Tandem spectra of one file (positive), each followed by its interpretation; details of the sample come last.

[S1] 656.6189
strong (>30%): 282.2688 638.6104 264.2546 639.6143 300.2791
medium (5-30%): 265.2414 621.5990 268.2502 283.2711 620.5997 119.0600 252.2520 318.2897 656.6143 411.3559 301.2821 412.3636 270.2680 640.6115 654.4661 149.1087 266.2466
Ion formula probably C40H82NO5+. Observed at 431 s.

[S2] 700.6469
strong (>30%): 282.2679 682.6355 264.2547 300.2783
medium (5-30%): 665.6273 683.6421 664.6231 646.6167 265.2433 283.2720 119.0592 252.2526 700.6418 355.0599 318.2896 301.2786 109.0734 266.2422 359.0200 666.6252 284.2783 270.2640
Ion formula probably C42H86NO6+. This scan alone may not settle the call. Observed at 432 s.

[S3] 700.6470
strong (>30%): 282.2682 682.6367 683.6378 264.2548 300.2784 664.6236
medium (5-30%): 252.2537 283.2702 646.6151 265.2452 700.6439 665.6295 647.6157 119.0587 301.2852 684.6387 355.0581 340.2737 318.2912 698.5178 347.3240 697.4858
Ion formula probably C42H86NO6+. This scan alone may not settle the call. Observed at 435 s.

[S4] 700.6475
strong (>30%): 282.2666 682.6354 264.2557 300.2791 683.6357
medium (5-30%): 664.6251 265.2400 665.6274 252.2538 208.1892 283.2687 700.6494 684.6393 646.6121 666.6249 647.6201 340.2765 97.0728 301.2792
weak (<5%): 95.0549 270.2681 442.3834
Ion formula probably C42H86NO6+. This scan alone may not settle the call. Observed at 438 s.

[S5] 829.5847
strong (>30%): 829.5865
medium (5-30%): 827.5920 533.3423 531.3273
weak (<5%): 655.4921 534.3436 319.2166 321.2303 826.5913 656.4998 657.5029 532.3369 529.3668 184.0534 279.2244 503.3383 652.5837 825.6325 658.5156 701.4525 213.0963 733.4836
Unassigned. Observed at 439 s.

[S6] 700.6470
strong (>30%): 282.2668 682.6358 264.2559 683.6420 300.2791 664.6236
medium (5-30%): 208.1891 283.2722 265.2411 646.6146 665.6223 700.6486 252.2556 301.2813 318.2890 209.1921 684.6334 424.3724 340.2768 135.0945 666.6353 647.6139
Ion formula probably C42H86NO6+. This scan alone may not settle the call. Observed at 439 s.

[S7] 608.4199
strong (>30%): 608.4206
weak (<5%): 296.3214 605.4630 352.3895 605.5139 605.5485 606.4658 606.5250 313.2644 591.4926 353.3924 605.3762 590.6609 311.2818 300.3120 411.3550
Ion formula probably C36H60NNaO3P+. This ion alone may not settle the call. Observed at 473 s.

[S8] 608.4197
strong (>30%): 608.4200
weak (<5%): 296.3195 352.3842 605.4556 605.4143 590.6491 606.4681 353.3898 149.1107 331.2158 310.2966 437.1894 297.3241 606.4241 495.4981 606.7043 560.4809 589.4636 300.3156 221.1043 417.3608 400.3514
Ion formula probably C36H60NNaO3P+. This ion alone may not settle the call. Observed at 474 s.

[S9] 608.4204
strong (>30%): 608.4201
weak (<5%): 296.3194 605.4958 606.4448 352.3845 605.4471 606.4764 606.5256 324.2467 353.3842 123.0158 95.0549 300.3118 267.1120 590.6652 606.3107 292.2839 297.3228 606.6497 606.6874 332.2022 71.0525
Ion formula probably C36H60NNaO3P+. This ion alone may not settle the call. Observed at 476 s.

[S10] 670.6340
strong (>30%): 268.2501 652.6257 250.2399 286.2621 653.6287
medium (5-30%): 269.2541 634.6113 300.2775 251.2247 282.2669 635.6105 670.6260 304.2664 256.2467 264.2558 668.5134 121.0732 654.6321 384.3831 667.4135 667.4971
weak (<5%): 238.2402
Ion formula probably C41H84NO5+. Some main peaks are unassigned, so the spectrum may be mixed. Observed at 477 s.

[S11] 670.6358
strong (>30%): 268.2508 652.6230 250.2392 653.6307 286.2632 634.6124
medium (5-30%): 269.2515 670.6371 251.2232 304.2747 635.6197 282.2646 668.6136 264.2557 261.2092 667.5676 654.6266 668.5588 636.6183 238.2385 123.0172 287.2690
Ion formula probably C41H84NO5+. Observed at 480 s.

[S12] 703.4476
strong (>30%): 551.3267 [C32H49NaO4P+] 495.2617 607.3908 [C38H56O4P+ (loss of C4H9NaO)] 663.4532
medium (5-30%): 439.1958 701.4123 552.3312 496.2674
weak (<5%): 608.3925 383.1383 664.4642
Ion formula probably C42H65NaO5P+. Observed at 506 s.

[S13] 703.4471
strong (>30%): 551.3270 495.2624 [C28H41NaO4P+] 607.3899 663.4537 [C42H64O4P+ (loss of HNaO)]
medium (5-30%): 439.1995 [C24H33NaO4P+] 701.4141 496.2648 552.3320
weak (<5%): 608.3941 664.4504
Ion formula probably C42H65NaO5P+. Observed at 508 s.

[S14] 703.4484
strong (>30%): 495.2627 [C28H41NaO4P+] 607.3912 [C38H56O4P+ (loss of C4H9NaO)] 551.3273 663.4540 [C42H64O4P+ (loss of HNaO)]
medium (5-30%): 439.1999 [C24H33NaO4P+] 701.4143 552.3329 496.2704
weak (<5%): 608.3940 383.1361
Ion formula probably C42H65NaO5P+. Observed at 509 s.

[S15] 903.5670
strong (>30%): 903.5667 [C55H75N4O7+ (precursor)] 520.2448 [C29H34N3O6+] 606.2843 [C38H40NO6+]
medium (5-30%): 886.5596 [C55H74N4O6+•] 575.2629 [C32H37N3O7+•] 885.5547 [C55H73N4O6+ (loss of H2O)] 607.2874 521.2446 [C33H33N2O4+] 661.3058 519.2377 460.2227 [C27H30N3O4+] 593.2818 492.2493 [C28H34N3O5+] 887.5718 515.2449 [C33H31N4O2+] 548.2728 901.5422 662.3077 576.2649 825.5301 [C53H69N4O4+ (loss of C2H6O3)] 522.2521 608.2951
Ion formula probably C55H75N4O7+. This scan alone may not settle the call. Observed at 525 s.

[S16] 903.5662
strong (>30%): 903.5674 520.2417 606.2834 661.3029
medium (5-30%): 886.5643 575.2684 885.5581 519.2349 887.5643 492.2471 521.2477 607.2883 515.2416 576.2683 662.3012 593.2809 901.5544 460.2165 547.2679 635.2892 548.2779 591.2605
Ion formula probably C55H75N4O7+. This scan alone may not settle the call. Observed at 527 s.

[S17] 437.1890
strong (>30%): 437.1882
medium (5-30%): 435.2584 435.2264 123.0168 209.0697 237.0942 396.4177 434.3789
Ion formula probably C25H29N2O3S+. This scan alone may not settle the call. Observed at 532 s.

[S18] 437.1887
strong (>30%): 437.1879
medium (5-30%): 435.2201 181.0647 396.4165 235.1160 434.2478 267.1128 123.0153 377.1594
Ion formula probably C25H29N2O3S+. This scan alone may not settle the call. Observed at 534 s.

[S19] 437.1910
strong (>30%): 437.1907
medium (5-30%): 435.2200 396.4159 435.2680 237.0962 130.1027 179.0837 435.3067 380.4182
Ion formula probably C25H29N2O3S+. This scan alone may not settle the call. Observed at 537 s.

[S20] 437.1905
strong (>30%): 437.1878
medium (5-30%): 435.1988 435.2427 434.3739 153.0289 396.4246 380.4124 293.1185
Ion formula probably C25H29N2O3S+. This scan alone may not settle the call. Observed at 538 s.

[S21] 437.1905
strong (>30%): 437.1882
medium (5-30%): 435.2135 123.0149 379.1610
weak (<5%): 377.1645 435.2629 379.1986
Ion formula probably C25H29N2O3S+. This scan alone may not settle the call. Observed at 541 s.

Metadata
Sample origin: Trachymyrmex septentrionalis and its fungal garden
MS platform: impact HD
Sample: extract: dichloromethane:methanol 2:1; latitude and longitude as deposited: 34.59 N, 78.45 W; material: fungus garden
Project: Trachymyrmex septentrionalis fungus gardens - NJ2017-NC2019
Tags: Trachymyrmex septentrionalis, Fungus garden, Fungus-growing ants
